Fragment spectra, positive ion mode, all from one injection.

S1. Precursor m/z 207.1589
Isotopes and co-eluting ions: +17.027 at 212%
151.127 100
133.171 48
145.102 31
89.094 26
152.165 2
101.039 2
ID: Ion formula probably C10H23O4+. A better scan would help confirm this. Much of the strong signal is not assigned to this ion. Elutes at 39.1 min. CE 35.

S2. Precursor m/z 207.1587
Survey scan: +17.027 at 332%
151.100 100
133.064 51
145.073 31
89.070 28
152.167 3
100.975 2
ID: Ion formula probably C10H23O4+. A better scan would help confirm this. Much of the strong signal is not assigned to this ion. Elutes at 39.0 min. CE 35.

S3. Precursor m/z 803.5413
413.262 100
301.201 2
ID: Ion formula probably C48H76NaO8+. Estimated probability 0.66. Elutes at 50.4 min. CE 35.
Assigned peaks: m/z 413.262 C24H38NaO4+

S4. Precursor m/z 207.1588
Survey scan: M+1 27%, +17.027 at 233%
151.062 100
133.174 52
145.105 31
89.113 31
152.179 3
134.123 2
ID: Ion formula probably C10H23O4+. A better scan would help confirm this. Much of the strong signal is not assigned to this ion. Elutes at 39.0 min. CE 35.

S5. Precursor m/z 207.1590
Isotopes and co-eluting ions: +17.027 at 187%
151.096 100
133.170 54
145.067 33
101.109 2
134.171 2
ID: Ion formula probably C10H23O4+. Estimated probability 0.58. Elutes at 40.1 min. CE 35.
Assigned peaks: m/z 151.096 C6H15O4+

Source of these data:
Mass spectrometer: LTQ-FT (Thermo Fisher Scientific)
Sample: blank injection
Data set: Lotus japonicus flower metabolite analysis
Accession: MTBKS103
